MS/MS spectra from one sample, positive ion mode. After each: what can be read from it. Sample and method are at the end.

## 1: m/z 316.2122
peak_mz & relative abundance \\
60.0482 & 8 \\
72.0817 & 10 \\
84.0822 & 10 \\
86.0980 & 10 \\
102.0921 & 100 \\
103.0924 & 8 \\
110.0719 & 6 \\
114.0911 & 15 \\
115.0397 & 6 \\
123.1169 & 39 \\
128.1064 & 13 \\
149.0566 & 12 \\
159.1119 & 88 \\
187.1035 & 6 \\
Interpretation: Low-mass fragments fit 86.0980 C5H12N+, 84.0822 C5H10N+, 72.0817 C4H10N+. It comes off at 2.6 min.

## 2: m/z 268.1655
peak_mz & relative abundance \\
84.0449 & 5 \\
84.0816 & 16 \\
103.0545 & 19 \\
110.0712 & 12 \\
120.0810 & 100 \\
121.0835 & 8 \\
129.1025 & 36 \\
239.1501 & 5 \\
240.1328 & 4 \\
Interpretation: Low-mass fragments fit 84.0816 C5H10N+. Often a marker: 84.0816 (lysine or pipecolate immonium); isomers are possible. Candidate ion formulas, none certain: C13H22N3O3+ (score 0.45, explains 80%). It comes off at 2.8 min.

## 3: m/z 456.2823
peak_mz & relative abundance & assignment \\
70.0664 & 8 & C4H8N+ \\
130.0510 & 10 & C5H8NO3+ \\
132.1011 & 6 & C6H14NO2+ \\
136.0754 & 14 & C8H10NO+ \\
147.0754 & 44 & C5H11N2O3+ \\
185.1646 & 16 & C10H21N2O+ \\
227.1027 & 11 & C10H15N2O4+ \\
233.1454 & 7 &  \\
235.1458 & 11 &  \\
242.0988 & 26 & C18H12N+ \\
244.1293 & 100 & C10H18N3O4+ \\
245.1338 & 15 &  \\
255.1322 & 11 &  \\
385.2194 & 7 &  \\
Interpretation: Ion formula probably C21H38N5O6+. (p = 0.56). It comes off at 0.7 min.

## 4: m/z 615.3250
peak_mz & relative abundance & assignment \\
110.0715 & 35 & C5H8N3+ \\
147.0759 & 12 & C5H11N2O3+ \\
212.1186 & 12 & C13H14N3+ \\
218.1143 & 21 &  \\
233.1655 & 11 & C14H21N2O+ \\
257.1395 & 86 &  \\
258.1431 & 12 &  \\
285.1348 & 100 &  \\
286.1365 & 17 &  \\
380.2083 & 56 &  \\
381.2097 & 14 &  \\
398.2187 & 38 &  \\
469.2538 & 25 &  \\
615.3250 & 63 & C29H43N8O7+ (precursor) \\
Interpretation: Ion C29H43N8O7+, likely [M+H]+ of C29H42N8O7; structure open. (p = 0.75). It comes off at 2.9 min.

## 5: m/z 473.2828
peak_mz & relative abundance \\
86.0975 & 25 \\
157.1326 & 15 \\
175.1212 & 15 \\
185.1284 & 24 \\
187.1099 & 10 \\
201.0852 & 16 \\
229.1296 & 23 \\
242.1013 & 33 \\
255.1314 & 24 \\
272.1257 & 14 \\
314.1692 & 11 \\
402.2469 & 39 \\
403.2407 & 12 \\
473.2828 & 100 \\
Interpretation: Low-mass fragments fit 86.0975 C5H12N+. Often a marker: 86.0975 (leucine or isoleucine immonium); isomers are possible. Candidate ion formulas, none certain: C23H41N2O8+ (score 0.15, explains 96%). It comes off at 0.6 min.

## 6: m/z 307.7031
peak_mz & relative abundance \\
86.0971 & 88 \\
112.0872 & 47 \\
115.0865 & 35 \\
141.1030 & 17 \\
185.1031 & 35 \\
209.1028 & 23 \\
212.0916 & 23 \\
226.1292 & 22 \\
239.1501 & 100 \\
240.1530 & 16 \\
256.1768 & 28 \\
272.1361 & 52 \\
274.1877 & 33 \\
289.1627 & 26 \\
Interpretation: Low-mass fragments fit 86.0971 C5H12N+. Often a marker: 86.0971 (leucine or isoleucine immonium); isomers are possible. It comes off at 2.8 min.

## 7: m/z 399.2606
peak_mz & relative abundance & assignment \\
86.0984 & 7 & C5H12N+ \\
110.0725 & 5 &  \\
157.1078 & 6 & C6H13N4O+ \\
185.1665 & 14 & C10H21N2O+ \\
187.1081 & 100 & C8H15N2O3+ \\
225.1668 & 7 &  \\
288.1963 & 5 & C18H26NO2+ (loss of CH9N3O3) \\
Interpretation: Ion C19H35N4O5+, likely [M+H]+ of C19H34N4O5; structure open. (p = 0.81). It comes off at 1.8 min.
Candidates for C19H34N4O5 [M+H]+, with the chance of each: CCC(C)C(NC(=O)C(N)C(C)C)C(=O)N1CCCC1C(=O)NC(C)C(=O)O (in silico): 7%; CC(C)CC(N)C(=O)NC(C(=O)N1CCCC1C(=O)NC(C)C(=O)O)C(C)C (in silico): 5%; CCC(C)C(N)C(=O)NC(C(=O)N1CCCC1C(=O)NC(C)C(=O)O)C(C)C (in silico): 3%; CC(C)CC(NC(=O)C(N)C(C)C)C(=O)N1CCCC1C(=O)NC(C)C(=O)O (in silico): 3%; none of these: 82%

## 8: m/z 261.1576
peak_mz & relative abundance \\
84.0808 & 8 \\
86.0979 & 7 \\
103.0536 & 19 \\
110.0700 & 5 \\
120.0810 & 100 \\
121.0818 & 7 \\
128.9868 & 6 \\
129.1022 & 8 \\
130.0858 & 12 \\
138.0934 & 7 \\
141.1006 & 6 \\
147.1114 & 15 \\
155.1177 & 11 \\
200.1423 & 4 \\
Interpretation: Low-mass fragments fit 147.1114 C6H15N2O2+, 86.0979 C5H12N+, 84.0808 C5H10N+. Candidate ion formulas, none certain: C15H21N2O2+ (score 0.15, explains 73%). It comes off at 3.0 min.

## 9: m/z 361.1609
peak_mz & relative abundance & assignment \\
85.0297 & 10 & C4H5O2+ \\
97.0293 & 11 & C5H5O2+ \\
109.0761 & 6 & C6H9N2+ \\
121.0765 & 12 & C7H9N2+ \\
127.0392 & 17 & C6H7O3+ \\
135.0913 & 15 & C8H11N2+ \\
145.0505 & 10 & C6H9O4+ \\
147.0766 & 6 & C5H11N2O3+ \\
151.0867 & 5 & C8H11N2O+ \\
163.0862 & 44 & C9H11N2O+ (loss of C6H14O7) \\
181.0970 & 28 & C9H13N2O2+ (loss of C6H12O6) \\
182.0987 & 4 &  \\
199.1076 & 100 & C9H15N2O3+ (loss of C6H10O5) \\
200.1124 & 9 &  \\
Interpretation: Ion C15H25N2O8+, likely [M+H]+ of C15H24N2O8; structure open. (p = 0.89). It comes off at 0.5 min.

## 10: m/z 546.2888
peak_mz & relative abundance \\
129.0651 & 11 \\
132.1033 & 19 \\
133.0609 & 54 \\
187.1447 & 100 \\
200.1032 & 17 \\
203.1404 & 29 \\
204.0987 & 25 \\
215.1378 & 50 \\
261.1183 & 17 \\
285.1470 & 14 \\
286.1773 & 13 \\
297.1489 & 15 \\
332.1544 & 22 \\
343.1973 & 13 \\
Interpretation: No annotation. It comes off at 0.7 min.

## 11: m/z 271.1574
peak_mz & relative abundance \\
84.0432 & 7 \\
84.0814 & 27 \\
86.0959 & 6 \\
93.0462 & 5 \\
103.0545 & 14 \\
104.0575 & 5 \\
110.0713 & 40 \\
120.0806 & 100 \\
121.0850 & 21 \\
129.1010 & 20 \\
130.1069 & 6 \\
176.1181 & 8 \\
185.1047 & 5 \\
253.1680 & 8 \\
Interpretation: Low-mass fragments fit 86.0959 C5H12N+, 84.0814 C5H10N+. Often a marker: 84.0814 (lysine or pipecolate immonium); isomers are possible. It comes off at 2.9 min.

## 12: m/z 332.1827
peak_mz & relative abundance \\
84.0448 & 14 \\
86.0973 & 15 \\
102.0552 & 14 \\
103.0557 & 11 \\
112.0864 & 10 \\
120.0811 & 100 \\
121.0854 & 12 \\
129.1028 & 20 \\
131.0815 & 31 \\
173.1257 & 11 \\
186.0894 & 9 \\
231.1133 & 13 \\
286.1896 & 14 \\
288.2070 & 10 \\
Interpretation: Neutral losses: C8H13NO5 to 129.1028. Low-mass fragments fit 102.0552 C4H8NO2+, 86.0973 C5H12N+. Often a marker: 86.0973 (leucine or isoleucine immonium); isomers are possible. It comes off at 3.0 min.

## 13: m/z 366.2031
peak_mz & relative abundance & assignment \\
86.0975 & 12 & C5H12N+ \\
120.0809 & 100 & C8H10N+ \\
121.0842 & 10 &  \\
233.1650 & 14 & C14H21N2O+ (loss of C4H7NO4) \\
Interpretation: Ion C18H28N3O5+, likely [M+H]+ of C18H27N3O5; structure open. Likely class: Polypeptides. (p = 1.00). It comes off at 2.8 min.
Candidates for C18H27N3O5 [M+H]+, with the chance of each: Phe-Leu-Ser, CC(C)CC(NC(=O)C(N)Cc1ccccc1)C(=O)NC(CO)C(=O)O: 7%; Phe-Ile-Ser, CCC(C)C(NC(=O)C(N)Cc1ccccc1)C(=O)NC(CO)C(=O)O: 5%; none of these: 88%

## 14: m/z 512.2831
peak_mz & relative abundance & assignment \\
110.0719 & 33 & C5H8N3+ \\
120.0807 & 9 & C8H10N+ \\
157.1351 & 7 & C8H17N2O+ \\
181.1088 & 57 &  \\
182.1102 & 8 &  \\
209.1033 & 100 &  \\
210.1062 & 9 &  \\
304.1773 & 28 &  \\
305.1787 & 7 &  \\
322.1869 & 27 &  \\
323.1899 & 7 &  \\
385.2204 & 14 &  \\
393.2271 & 9 & C18H29N6O4+ (loss of C4H9NO3) \\
512.2814 & 22 & C22H38N7O7+ (precursor) \\
Interpretation: Ion C22H38N7O7+, likely [M+H]+ of C22H37N7O7; structure open. (p = 0.76). It comes off at 0.5 min.

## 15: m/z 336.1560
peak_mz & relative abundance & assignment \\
99.0561 & 8 & C4H7N2O+ \\
115.0875 & 11 & C5H11N2O+ \\
120.0812 & 92 & C8H10N+ \\
121.0840 & 10 &  \\
143.0815 & 100 & C6H11N2O2+ (loss of C10H11NO3) \\
144.0815 & 12 & C10H10N+ (loss of C6H12N2O5) \\
146.0946 & 15 &  \\
166.0870 & 43 & C9H12NO2+ (loss of C7H10N2O3) \\
171.0768 & 18 & C7H11N2O3+ (loss of C9H11NO2) \\
192.1048 & 8 &  \\
203.1182 & 60 & C12H15N2O+ (loss of C4H7NO4) \\
204.1156 & 9 &  \\
223.1086 & 9 & C11H15N2O3+ (loss of C5H7NO2) \\
249.1244 & 50 & C13H17N2O3+ (loss of C3H5NO2) \\
Interpretation: Ion C16H22N3O5+, likely [M+H]+ of C16H21N3O5; structure open. (p = 0.79). It comes off at 1.9 min.
Candidates for C16H21N3O5 [M+H]+, with the chance of each: CC=C(NC(=O)C(N)CO)C(=O)NC(Cc1ccccc1)C(=O)O (in silico): 10%; none of these: 90%

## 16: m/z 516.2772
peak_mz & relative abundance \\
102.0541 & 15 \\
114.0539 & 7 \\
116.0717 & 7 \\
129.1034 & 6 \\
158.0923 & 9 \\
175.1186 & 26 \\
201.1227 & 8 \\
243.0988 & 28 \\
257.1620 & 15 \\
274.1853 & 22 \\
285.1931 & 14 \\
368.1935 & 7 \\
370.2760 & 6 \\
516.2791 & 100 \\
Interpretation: Low-mass fragments fit 116.0717 C5H10NO2+, 102.0541 C4H8NO2+. It comes off at 0.8 min.

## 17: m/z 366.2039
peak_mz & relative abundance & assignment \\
86.0964 & 13 & C5H12N+ \\
103.0537 & 5 & C8H7+ \\
120.0813 & 100 & C8H10N+ \\
121.0846 & 7 &  \\
201.1249 & 4 & C9H17N2O3+ (loss of C9H11NO2) \\
233.1644 & 18 & C14H21N2O+ (loss of C4H7NO4) \\
Interpretation: Ion C18H28N3O5+, likely [M+H]+ of C18H27N3O5; structure open. (p = 0.99). It comes off at 2.7 min.
Candidates for C18H27N3O5 [M+H]+, with the chance of each: Phe-Leu-Ser, CC(C)CC(NC(=O)C(N)Cc1ccccc1)C(=O)NC(CO)C(=O)O: 7%; Phe-Ile-Ser, CCC(C)C(NC(=O)C(N)Cc1ccccc1)C(=O)NC(CO)C(=O)O: 5%; none of these: 88%

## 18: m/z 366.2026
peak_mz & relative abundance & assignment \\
86.0969 & 14 & C5H12N+ \\
120.0808 & 100 & C8H10N+ \\
121.0845 & 9 &  \\
233.1647 & 13 & C14H21N2O+ (loss of C4H7NO4) \\
Interpretation: Ion C18H28N3O5+, likely [M+H]+ of C18H27N3O5; structure open. Likely class: Polypeptides. (p = 1.00). It comes off at 2.8 min.
Candidates for C18H27N3O5 [M+H]+, with the chance of each: Phe-Leu-Ser, CC(C)CC(NC(=O)C(N)Cc1ccccc1)C(=O)NC(CO)C(=O)O: 7%; Phe-Ile-Ser, CCC(C)C(NC(=O)C(N)Cc1ccccc1)C(=O)NC(CO)C(=O)O: 5%; none of these: 88%

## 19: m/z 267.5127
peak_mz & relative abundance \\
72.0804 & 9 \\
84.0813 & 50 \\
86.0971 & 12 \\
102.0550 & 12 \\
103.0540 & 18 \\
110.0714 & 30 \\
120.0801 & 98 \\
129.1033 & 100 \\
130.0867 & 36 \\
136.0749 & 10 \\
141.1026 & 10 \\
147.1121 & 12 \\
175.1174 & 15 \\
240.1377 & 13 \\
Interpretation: Unknown. It comes off at 3.0 min.

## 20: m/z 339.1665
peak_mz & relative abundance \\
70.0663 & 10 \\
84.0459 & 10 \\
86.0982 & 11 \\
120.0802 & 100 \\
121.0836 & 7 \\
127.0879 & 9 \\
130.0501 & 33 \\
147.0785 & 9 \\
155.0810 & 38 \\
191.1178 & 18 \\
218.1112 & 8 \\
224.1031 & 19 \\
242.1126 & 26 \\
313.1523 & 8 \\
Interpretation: Low-mass fragments fit 86.0982 C5H12N+, 84.0459 C4H6NO+, 70.0663 C4H8N+. It comes off at 2.9 min.

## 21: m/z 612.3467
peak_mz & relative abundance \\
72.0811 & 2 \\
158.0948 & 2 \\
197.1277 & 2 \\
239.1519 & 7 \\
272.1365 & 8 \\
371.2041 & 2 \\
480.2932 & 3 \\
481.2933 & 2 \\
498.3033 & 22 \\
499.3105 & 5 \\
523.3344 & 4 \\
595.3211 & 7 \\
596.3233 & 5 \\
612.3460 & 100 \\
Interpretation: Neutral losses: NH3 to 595.3211. Low-mass fragments fit 72.0811 C4H10N+. It comes off at 2.7 min.

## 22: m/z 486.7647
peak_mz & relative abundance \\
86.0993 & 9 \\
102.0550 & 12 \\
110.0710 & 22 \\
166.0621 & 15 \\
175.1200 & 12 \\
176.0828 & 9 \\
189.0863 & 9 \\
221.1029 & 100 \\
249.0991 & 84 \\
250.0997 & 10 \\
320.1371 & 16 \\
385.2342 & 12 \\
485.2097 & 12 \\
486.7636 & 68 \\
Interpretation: Low-mass fragments fit 102.0550 C4H8NO2+. It comes off at 2.8 min.

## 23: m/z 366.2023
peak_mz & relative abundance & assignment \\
86.0971 & 15 & C5H12N+ \\
120.0808 & 100 & C8H10N+ \\
121.0851 & 10 &  \\
219.1357 & 5 &  \\
233.1649 & 14 & C14H21N2O+ (loss of C4H7NO4) \\
Interpretation: Ion C18H28N3O5+, likely [M+H]+ of C18H27N3O5; structure open. (p = 1.00). It comes off at 2.7 min.
Candidates for C18H27N3O5 [M+H]+, with the chance of each: Phe-Leu-Ser, CC(C)CC(NC(=O)C(N)Cc1ccccc1)C(=O)NC(CO)C(=O)O: 7%; Phe-Ile-Ser, CCC(C)C(NC(=O)C(N)Cc1ccccc1)C(=O)NC(CO)C(=O)O: 5%; none of these: 88%

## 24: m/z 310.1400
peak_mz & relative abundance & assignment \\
117.0660 & 8 & C4H9N2O2+ (loss of C10H11NO3) \\
120.0808 & 100 & C8H10N+ (loss of C6H10N2O5) \\
121.0844 & 9 &  \\
145.0611 & 4 & C5H9N2O3+ (loss of C9H11NO2) \\
149.0583 & 5 &  \\
166.0865 & 70 & C9H12NO2+ (loss of C5H8N2O3) \\
167.0895 & 5 &  \\
177.1024 & 15 & C10H13N2O+ (loss of C4H7NO4) \\
223.1074 & 14 & C11H15N2O3+ (loss of C3H5NO2) \\
Interpretation: Likely Ser-Gly-Phe, NC(CO)C(=O)NCC(=O)NC(Cc1ccccc1)C(=O)O or a close isomer (C14H19N3O5, [M+H]+). (p = 0.75). It comes off at 1.0 min.
Candidates for C14H19N3O5 [M+H]+, with the chance of each: Ser-Gly-Phe, NC(CO)C(=O)NCC(=O)NC(Cc1ccccc1)C(=O)O: 75%; none of these: 25%

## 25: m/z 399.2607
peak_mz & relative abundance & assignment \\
70.0661 & 5 & C4H8N+ \\
86.0983 & 10 & C5H12N+ \\
112.0858 & 6 & C5H10N3+ \\
140.0817 & 5 & C6H10N3O+ \\
185.1620 & 12 &  \\
187.0741 & 7 &  \\
187.1079 & 100 & C8H15N2O3+ \\
188.1116 & 11 &  \\
225.1720 & 6 & C11H21N4O+ (loss of C8H14O4) \\
Interpretation: Ion C19H35N4O5+, likely [M+H]+ of C19H34N4O5; structure open. Likely class: Polypeptides. (p = 0.82). It comes off at 1.8 min.
Candidates for C19H34N4O5 [M+H]+, with the chance of each: CCC(C)C(NC(=O)C(N)C(C)C)C(=O)N1CCCC1C(=O)NC(C)C(=O)O (in silico): 7%; CC(C)CC(N)C(=O)NC(C(=O)N1CCCC1C(=O)NC(C)C(=O)O)C(C)C (in silico): 5%; CCC(C)C(N)C(=O)NC(C(=O)N1CCCC1C(=O)NC(C)C(=O)O)C(C)C (in silico): 3%; CC(C)CC(NC(=O)C(N)C(C)C)C(=O)N1CCCC1C(=O)NC(C)C(=O)O (in silico): 3%; none of these: 82%

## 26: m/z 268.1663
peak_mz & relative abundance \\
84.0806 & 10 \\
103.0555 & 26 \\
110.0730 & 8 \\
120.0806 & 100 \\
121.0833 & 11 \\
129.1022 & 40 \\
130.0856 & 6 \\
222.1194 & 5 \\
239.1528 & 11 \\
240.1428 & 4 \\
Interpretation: Candidate ion formulas, none certain: C13H22N3O3+ (score 0.79, explains 90%). The first would be C13H21N3O3 as [M+H]+. Under C13H22N3O3+: main product ions: 130.0856 C6H12NO2+, 129.1022 C6H13N2O+, 120.0806 C8H10N+, 103.0555 C8H7+, 84.0806 C5H10N+. It comes off at 2.8 min.

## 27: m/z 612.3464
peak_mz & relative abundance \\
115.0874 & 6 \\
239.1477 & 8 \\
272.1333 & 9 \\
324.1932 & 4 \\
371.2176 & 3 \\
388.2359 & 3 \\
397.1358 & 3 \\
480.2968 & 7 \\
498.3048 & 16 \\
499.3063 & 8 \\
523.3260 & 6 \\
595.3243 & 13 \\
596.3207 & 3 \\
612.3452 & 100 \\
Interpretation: Neutral losses: NH3 to 595.3243. Low-mass fragments fit 115.0874 C5H11N2O+. It comes off at 2.3 min.

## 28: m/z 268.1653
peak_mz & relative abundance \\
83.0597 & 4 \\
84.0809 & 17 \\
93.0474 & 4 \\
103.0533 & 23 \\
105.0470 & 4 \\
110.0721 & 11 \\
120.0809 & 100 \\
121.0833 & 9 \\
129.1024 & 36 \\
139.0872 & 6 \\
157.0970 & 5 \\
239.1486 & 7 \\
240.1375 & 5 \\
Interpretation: Candidate ion formulas, none certain: C13H22N3O3+ (score 0.69, explains 81%). The first would be C13H21N3O3 as [M+H]+. Under C13H22N3O3+: main product ions: 157.0970 C7H13N2O2+, 139.0872 C7H11N2O+, 129.1024 C6H13N2O+, 120.0809 C8H10N+, 110.0721 C5H8N3+, 103.0533 C8H7+, 84.0809 C5H10N+, 83.0597 C4H7N2+. It comes off at 2.7 min.

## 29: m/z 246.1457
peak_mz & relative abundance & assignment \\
86.0967 & 18 & C5H12N+ (loss of C5H8N2O4) \\
87.0555 & 8 & C3H7N2O+ (loss of C7H13NO3) \\
98.0241 & 18 & C4H4NO2+ (loss of C6H16N2O2) \\
110.0237 & 43 & C5H4NO2+ (loss of C5H16N2O2) \\
113.1070 & 44 & C6H13N2+ (loss of C4H7NO4) \\
124.0381 & 7 & C6H6NO2+ (loss of C4H14N2O2) \\
125.0717 & 9 & C6H9N2O+ (loss of C4H11NO3) \\
141.1019 & 100 & C7H13N2O+ (loss of C3H7NO3) \\
142.1064 & 8 &  \\
155.1193 & 6 & C8H15N2O+ (loss of C2H5NO3) \\
166.0847 & 24 & C9H12NO2+ (loss of CH8N2O2) \\
181.0968 & 26 & C9H13N2O2+ (loss of CH7NO2) \\
187.1093 & 11 & C8H15N2O3+ (loss of C2H5NO) \\
212.0902 & 8 &  \\
Interpretation: [M+H]+ of C10H19N3O4; a weak lead is Asn-Leu, CC(C)CC(NC(=O)C(N)CC(N)=O)C(=O)O or something close to it. Likely class: Carboxylic acids and derivatives. (p = 0.64). It comes off at 0.6 min.
Candidates for C10H19N3O4 [M+H]+, with the chance of each: Asn-Leu, CC(C)CC(NC(=O)C(N)CC(N)=O)C(=O)O: 64%; Asparaginyl-Isoleucine, CCC(C)C(NC(=O)C(N)CC(N)=O)C(=O)O: 4%; none of these: 32%

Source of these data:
Source given for the study: food metagenome
Acquired on: maXis
Study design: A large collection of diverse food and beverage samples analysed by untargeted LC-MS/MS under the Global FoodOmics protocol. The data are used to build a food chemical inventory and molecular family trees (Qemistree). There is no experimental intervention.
Run details: method: dilution 1x; material: soylent
Title: GFOP - subsets - Qemistree
Repository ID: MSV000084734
